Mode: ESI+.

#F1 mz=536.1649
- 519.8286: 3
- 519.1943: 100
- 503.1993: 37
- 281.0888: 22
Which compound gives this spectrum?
Reads as siloxane background ion. This scan alone may not settle the call. tR 81.1 min.

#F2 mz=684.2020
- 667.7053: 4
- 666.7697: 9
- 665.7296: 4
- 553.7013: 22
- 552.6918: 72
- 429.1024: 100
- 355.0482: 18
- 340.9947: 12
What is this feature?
Reads as siloxane background ion. This scan alone may not settle the call. tR 81.1 min.

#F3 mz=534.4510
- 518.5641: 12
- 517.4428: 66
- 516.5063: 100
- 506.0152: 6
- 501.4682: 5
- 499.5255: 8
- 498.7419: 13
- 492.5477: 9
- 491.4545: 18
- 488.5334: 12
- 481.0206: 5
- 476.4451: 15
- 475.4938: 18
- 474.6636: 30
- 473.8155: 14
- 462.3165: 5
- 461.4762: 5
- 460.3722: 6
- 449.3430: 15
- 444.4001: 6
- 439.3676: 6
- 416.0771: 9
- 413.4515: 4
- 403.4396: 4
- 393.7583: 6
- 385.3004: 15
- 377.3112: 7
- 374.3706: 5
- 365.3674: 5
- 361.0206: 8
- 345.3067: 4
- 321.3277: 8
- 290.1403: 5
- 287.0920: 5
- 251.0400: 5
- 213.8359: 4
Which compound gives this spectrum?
Tentative composition C33H60NO4+. This scan alone may not settle the call. tR 81.2 min.

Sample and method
Organism or sample type: Homo sapiens
MS platform: LTQ Orbitrap Velos
Material: primary lung fibroblasts
Time: 12 h
Method: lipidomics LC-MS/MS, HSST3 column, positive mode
Treatment: mock infection (control)
Title: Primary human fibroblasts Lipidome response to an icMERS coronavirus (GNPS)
